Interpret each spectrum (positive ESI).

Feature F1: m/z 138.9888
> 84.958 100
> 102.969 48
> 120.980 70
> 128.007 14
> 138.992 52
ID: Likely inorganic or metal-containing ion. (p = 0.80). RT = 1.6 min

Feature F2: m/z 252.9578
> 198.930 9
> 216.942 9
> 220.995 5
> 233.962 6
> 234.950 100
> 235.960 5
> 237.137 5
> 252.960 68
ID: Likely inorganic or metal-containing ion. A better scan would help confirm this. (p = 0.78). RT = 1.6 min

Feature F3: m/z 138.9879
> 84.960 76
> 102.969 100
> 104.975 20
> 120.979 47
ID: Likely inorganic or metal-containing ion. A better scan would help confirm this. (p = 0.78). RT = 1.7 min

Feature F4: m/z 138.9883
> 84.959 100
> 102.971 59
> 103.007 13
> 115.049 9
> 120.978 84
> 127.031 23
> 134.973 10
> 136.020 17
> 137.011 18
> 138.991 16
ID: Likely inorganic or metal-containing ion. A better scan would help confirm this. (p = 0.74). RT = 1.7 min

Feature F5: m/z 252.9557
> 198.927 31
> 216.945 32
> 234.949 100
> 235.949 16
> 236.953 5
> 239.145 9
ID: Likely inorganic or metal-containing ion. (p = 0.80). RT = 1.6 min

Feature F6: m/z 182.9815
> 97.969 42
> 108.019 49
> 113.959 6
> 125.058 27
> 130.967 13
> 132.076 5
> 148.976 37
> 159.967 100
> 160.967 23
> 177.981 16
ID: Likely inorganic or metal-containing ion. A better scan would help confirm this. (p = 0.70). RT = 1.6 min

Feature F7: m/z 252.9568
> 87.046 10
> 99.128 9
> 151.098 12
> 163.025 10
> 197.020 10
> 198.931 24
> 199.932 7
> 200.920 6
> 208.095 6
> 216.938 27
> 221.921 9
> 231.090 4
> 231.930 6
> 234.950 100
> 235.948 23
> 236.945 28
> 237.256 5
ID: Likely inorganic or metal-containing ion. (p = 0.80). RT = 1.7 min

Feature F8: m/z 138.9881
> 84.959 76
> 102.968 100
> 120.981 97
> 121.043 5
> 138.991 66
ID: Likely inorganic or metal-containing ion. A better scan would help confirm this. (p = 0.78). RT = 1.6 min

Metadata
Sample origin: Homo sapiens
MS platform: maXis
Sample metadata: clinical group: healthy; material: facial skin swab; method: C18 reverse phase, ESI positive, maXis; extract: ethanol-water 1:1
Project: Shiseido skin samples
Repository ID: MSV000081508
